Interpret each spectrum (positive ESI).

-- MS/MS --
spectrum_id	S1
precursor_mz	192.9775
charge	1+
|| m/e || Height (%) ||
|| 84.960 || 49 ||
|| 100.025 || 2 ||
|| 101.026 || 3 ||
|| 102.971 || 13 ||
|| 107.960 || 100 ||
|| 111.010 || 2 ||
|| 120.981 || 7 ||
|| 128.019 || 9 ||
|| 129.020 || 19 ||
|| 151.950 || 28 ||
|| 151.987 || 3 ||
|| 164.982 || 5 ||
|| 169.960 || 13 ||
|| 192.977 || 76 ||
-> Reads as calcium adduct ion (CaC3H4N3O3Na+). RT = 0.6 min

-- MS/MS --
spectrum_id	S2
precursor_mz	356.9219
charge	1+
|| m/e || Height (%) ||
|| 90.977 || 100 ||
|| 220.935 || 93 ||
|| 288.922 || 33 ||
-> Likely inorganic or metal-containing ion. RT = 0.6 min

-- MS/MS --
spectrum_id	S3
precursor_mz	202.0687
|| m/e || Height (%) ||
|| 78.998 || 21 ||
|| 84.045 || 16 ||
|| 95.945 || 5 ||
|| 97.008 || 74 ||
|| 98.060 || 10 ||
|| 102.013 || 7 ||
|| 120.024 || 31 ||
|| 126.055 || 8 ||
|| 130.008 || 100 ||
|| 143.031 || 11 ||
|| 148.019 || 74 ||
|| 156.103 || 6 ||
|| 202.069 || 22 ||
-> Ion formula C6H13NNaO5+; adduct and structure open. This scan alone may not settle the call. Some main peaks are unassigned, so the spectrum may be mixed. RT = 0.6 min

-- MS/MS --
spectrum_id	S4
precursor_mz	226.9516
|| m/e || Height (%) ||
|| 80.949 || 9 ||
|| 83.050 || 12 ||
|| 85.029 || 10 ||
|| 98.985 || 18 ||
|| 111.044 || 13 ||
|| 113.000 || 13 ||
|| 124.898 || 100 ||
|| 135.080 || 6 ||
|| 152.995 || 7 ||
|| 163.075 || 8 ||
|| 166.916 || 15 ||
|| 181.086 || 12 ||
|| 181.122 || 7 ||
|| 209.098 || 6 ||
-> Likely inorganic or metal-containing ion. This scan alone may not settle the call. RT = 0.6 min

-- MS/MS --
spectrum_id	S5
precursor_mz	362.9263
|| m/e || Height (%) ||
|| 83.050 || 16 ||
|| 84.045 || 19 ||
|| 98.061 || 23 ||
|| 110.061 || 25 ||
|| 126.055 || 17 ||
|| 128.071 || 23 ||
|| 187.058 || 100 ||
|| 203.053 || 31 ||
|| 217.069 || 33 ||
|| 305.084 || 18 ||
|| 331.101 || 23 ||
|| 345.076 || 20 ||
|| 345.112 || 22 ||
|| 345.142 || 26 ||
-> Likely inorganic or metal-containing ion. This scan alone may not settle the call. RT = 0.6 min

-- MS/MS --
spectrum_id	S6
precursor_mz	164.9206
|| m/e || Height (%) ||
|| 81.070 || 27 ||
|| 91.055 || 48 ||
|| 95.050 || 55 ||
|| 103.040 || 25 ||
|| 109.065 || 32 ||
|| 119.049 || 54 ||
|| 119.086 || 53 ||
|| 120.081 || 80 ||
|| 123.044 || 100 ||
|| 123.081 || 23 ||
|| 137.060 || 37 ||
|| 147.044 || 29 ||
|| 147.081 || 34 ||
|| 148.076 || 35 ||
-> No formula scored well. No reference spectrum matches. RT = 0.6 min

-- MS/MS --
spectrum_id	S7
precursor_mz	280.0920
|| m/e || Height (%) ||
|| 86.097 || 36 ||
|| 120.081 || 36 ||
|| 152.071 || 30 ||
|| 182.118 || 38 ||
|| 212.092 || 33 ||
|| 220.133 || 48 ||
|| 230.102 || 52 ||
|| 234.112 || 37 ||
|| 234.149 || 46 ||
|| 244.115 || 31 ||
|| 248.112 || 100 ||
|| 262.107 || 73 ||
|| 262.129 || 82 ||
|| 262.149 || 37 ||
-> Ion formula C8H20NNaO6P+; adduct and structure open. This scan alone may not settle the call. RT = 0.6 min

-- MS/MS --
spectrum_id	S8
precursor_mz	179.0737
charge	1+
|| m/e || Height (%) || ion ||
|| 75.045 || 8 || C3H7O2+ ||
|| 84.081 || 4 ||  ||
|| 87.045 || 4 ||  ||
|| 89.024 || 5 || C3H5O3+ (loss of C4H10S) ||
|| 99.045 || 15 || C5H7O2+ (loss of C2H8OS) ||
|| 117.055 || 100 || C5H9O3+ (loss of C2H6S) ||
|| 133.101 || 4 ||  ||
|| 137.060 || 4 ||  ||
|| 137.071 || 3 ||  ||
|| 147.085 || 3 ||  ||
|| 151.087 || 3 ||  ||
|| 161.072 || 5 ||  ||
|| 161.098 || 5 ||  ||
|| 162.092 || 6 ||  ||
-> C7H15O3S+; most likely C7H15O3S as [M]+. No structure assigned. RT = 0.6 min.
Possible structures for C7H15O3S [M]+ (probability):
  (4-carboxy-3-hydroxybutyl)-dimethylsulfanium, C[S+](C)CCC(O)CC(=O)O: 41%
  COC(=O)C(O)CC[S+](C)C (in silico): 3%
  other: 56%

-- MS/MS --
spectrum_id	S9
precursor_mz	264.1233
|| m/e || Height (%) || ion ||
|| 104.107 || 2 ||  ||
|| 160.112 || 2 || C11H14N+ ||
|| 176.107 || 2 || C11H14NO+ (loss of C3H4O3) ||
|| 190.122 || 3 || C12H16NO+ (loss of C2H2O3) ||
|| 196.097 || 2 || C10H14NO3+ (loss of C4H4O) ||
|| 202.123 || 2 || C13H16NO+ (loss of CH2O3) ||
|| 204.102 || 2 || C12H14NO2+ (loss of C2H4O2) ||
|| 204.138 || 2 ||  ||
|| 218.117 || 5 || C13H16NO2+ (loss of CH2O2) ||
|| 220.133 || 3 ||  ||
|| 228.102 || 2 || C14H14NO2+ (loss of 2 H2O) ||
|| 246.112 || 12 ||  ||
|| 246.151 || 5 ||  ||
|| 264.124 || 100 || C14H18NO4+ (precursor) ||
-> Ion formula C14H18NO4+; adduct and structure open. RT = 0.6 min

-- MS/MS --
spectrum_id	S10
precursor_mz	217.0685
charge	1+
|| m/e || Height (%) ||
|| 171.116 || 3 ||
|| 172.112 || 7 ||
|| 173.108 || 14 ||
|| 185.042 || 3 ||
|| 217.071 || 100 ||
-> Ion formula probably C7H14NaO6+. This scan alone may not settle the call. RT = 0.6 min

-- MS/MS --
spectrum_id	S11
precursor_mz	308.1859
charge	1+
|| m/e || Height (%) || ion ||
|| 164.143 || 1 || C11H18N+ ||
|| 178.159 || 1 || C12H20N+ ||
|| 204.175 || 1 || C14H22N+ ||
|| 208.133 || 1 || C12H18NO2+ ||
|| 234.112 || 1 || C13H16NO3+ (loss of C4H10O) ||
|| 248.165 || 1 || C15H22NO2+ (loss of C2H4O2) ||
|| 262.109 || 1 ||  ||
|| 262.180 || 1 || C16H24NO2+ (loss of CH2O2) ||
|| 264.196 || 1 || C16H26NO2+ (loss of CO2) ||
|| 290.105 || 1 ||  ||
|| 290.142 || 2 ||  ||
|| 290.176 || 2 || C17H24NO3+ (loss of H2O) ||
|| 291.134 || 1 ||  ||
|| 308.186 || 100 || C17H26NO4+ (precursor) ||
-> Ion formula probably C17H26NO4+. RT = 0.6 min

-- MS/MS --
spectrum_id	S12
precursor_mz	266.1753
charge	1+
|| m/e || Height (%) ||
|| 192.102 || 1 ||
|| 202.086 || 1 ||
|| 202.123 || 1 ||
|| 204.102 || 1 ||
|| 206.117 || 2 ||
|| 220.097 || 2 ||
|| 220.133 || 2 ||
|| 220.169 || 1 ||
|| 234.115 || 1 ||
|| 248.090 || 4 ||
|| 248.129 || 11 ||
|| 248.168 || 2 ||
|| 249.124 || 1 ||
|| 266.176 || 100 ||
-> Ion formula C15H24NO3+; adduct and structure open. RT = 0.7 min

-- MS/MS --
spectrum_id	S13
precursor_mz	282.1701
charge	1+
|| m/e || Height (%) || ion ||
|| 151.076 || 1 || C9H11O2+ ||
|| 178.086 || 2 || C10H12NO2+ ||
|| 194.118 || 2 || C11H16NO2+ (loss of C4H8O2) ||
|| 208.133 || 2 || C12H18NO2+ (loss of C3H6O2) ||
|| 218.117 || 1 ||  ||
|| 222.149 || 4 || C13H20NO2+ (loss of C2H4O2) ||
|| 224.092 || 2 || C11H14NO4+ (loss of C4H10) ||
|| 236.128 || 5 || C13H18NO3+ (loss of C2H6O) ||
|| 236.164 || 1 ||  ||
|| 264.087 || 3 ||  ||
|| 264.123 || 4 ||  ||
|| 264.160 || 2 || C15H22NO3+ (loss of H2O) ||
|| 265.119 || 1 ||  ||
|| 282.171 || 100 || C15H24NO4+ (precursor) ||
-> C15H24NO4+; most likely C15H23NO4 as [M+H]+. No structure assigned. RT = 0.7 min

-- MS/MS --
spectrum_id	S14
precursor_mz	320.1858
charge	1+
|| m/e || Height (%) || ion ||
|| 176.144 || 3 || C12H18N+ ||
|| 202.122 || 1 || C13H16NO+ ||
|| 206.050 || 1 ||  ||
|| 220.134 || 1 || C13H18NO2+ ||
|| 230.154 || 8 || C15H20NO+ (loss of C3H6O3) ||
|| 246.150 || 1 || C15H20NO2+ (loss of C3H6O2) ||
|| 256.134 || 1 || C16H18NO2+ (loss of C2H8O2) ||
|| 258.149 || 3 || C16H20NO2+ (loss of C2H6O2) ||
|| 274.145 || 1 || C16H20NO3+ (loss of C2H6O) ||
|| 276.161 || 2 || C16H22NO3+ (loss of C2H4O) ||
|| 276.197 || 1 || C17H26NO2+ (loss of CO2) ||
|| 302.140 || 3 ||  ||
|| 302.176 || 2 || C18H24NO3+ (loss of H2O) ||
|| 320.186 || 100 || C18H26NO4+ (precursor) ||
-> Ion formula probably C18H26NO4+. RT = 0.7 min

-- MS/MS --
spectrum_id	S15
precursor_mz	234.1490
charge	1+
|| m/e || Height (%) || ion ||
|| 83.050 || 1 || C5H7O+ ||
|| 99.045 || 1 || C5H7O2+ ||
|| 111.044 || 1 || C6H7O2+ ||
|| 128.071 || 1 || C6H10NO2+ ||
|| 136.062 || 1 ||  ||
|| 156.066 || 1 ||  ||
|| 160.113 || 1 || C11H14N+ (loss of C3H6O2) ||
|| 174.127 || 1 ||  ||
|| 185.045 || 1 ||  ||
|| 188.108 || 2 || C12H14NO+ (loss of C2H6O) ||
|| 188.143 || 1 || C13H18N+ (loss of CH2O2) ||
|| 216.103 || 3 ||  ||
|| 216.138 || 2 || C14H18NO+ (loss of H2O) ||
|| 234.149 || 100 || C14H20NO2+ (precursor) ||
-> Ion formula C14H20NO2+; adduct and structure open. RT = 0.7 min

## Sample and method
MS platform: Q Exactive
Preparation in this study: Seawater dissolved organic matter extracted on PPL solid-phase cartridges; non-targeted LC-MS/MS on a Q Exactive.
Run type: pooled QC
Project: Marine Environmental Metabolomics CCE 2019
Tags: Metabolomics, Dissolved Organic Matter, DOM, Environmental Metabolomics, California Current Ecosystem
